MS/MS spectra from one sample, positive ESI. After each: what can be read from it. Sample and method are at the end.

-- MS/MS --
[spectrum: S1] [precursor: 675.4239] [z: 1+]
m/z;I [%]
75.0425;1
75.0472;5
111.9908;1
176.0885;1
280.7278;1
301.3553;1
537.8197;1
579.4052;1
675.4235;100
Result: Ion formula probably C40H60NaO7+. Another ion of the same compound would help confirm this. Retention time: 6.5 min. Collision energy 25.

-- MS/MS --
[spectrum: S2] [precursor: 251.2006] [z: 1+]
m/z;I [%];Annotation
81.0707;17;C6H9+
85.0655;11;C5H9O+
85.1016;14;C6H13+
93.0706;18;C7H9+
95.0860;22;C7H11+
97.0652;10;C6H9O+
99.0813;12;C6H11O+
107.0863;20;C8H11+
109.1016;11;C8H13+
111.0804;12;C7H11O+
119.0859;20;C9H11+
121.1016;26;C9H13+
131.0856;11;C10H11+
133.1017;18;C10H13+
135.0813;14;C9H11O+
135.1172;14;C10H15+
141.1273;11;C9H17O+
215.1800;33;C16H23+ (loss of 2 H2O)
223.9771;27;
233.1910;23;C16H25O+ (loss of H2O)
241.9878;74;
251.2009;100;precursor
Result: Ion formula C16H27O2+; adduct and structure open. Retention time: 6.5 min. Collision energy 25.

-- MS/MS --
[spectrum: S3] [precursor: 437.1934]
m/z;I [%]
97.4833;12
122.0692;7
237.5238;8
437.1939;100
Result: Ion formula probably C24H30NaO6+. Another ion of the same compound would help confirm this. Retention time: 6.5 min. Collision energy 25.

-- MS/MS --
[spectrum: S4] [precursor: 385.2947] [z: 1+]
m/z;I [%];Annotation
79.0550;41;C6H7+
81.0705;62;C6H9+
83.0498;76;C5H7O+
91.0547;48;C7H7+
93.0705;36;C7H9+
95.0862;75;C7H11+
107.0860;63;C8H11+
111.0444;100;C6H7O2+
121.1014;38;C9H13+
129.0550;93;C6H9O3+
266.8923;41;
Result: Ion formula probably C22H41O5+. The call may need more than this one scan. The spectrum may be mixed. Retention time: 6.5 min. Collision energy 25.
Structure candidates, most likely first: Span 40, CCCCCCCCCCCCCCCC(=O)OCC(O)C1OCC(O)C1O as [M+H-H2O]+ 0.40; CCCCCCCCCCCCCCCC(=O)OC1COC2C(O)COC12 as [M+H]+ 0.11; none of these 0.49

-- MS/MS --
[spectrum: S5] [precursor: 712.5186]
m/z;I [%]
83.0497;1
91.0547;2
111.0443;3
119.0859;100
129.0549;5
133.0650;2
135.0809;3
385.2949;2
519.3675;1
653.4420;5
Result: By mass alone: 129.0549 C6H9O3+, 119.0859 C9H11+. Formula candidates: C40H74NO7S+ (87% of fragment height). Retention time: 6.5 min. Collision energy 25.

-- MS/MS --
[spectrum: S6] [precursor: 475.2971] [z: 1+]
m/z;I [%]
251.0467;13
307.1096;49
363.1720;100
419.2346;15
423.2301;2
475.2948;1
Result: Ion formula probably C28H44O4P+. Another ion of the same compound would help confirm this. Retention time: 6.5 min. Collision energy 25.

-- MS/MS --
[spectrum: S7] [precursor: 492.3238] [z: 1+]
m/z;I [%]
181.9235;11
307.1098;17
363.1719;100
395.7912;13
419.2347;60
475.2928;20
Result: Ion formula C28H47NO4P+; adduct and structure open. Another ion of the same compound would help confirm this. Retention time: 6.5 min. Collision energy 25.

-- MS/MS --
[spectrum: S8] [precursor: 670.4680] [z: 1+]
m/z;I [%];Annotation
91.0550;2;
111.0445;2;
119.0859;100;C9H11+
129.0547;3;
133.0652;2;
135.0809;2;
385.2947;1;
653.4421;2;
Result: Ion formula probably C40H64NO7+. Retention time: 6.6 min. Collision energy 25.

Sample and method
Organism or sample type: Homo sapiens
Mass spectrometer: Thermo Q Exactive Orbitrap
This injection: blank or medium control
Strain: RCC4
Medium: DMEM with 10% fetal bovine serum
Method: positive ion mode
Material: renal cancer cells
Genotype: control shRNA (shNC)
Extract: methanol-chloroform lipid extraction
Study: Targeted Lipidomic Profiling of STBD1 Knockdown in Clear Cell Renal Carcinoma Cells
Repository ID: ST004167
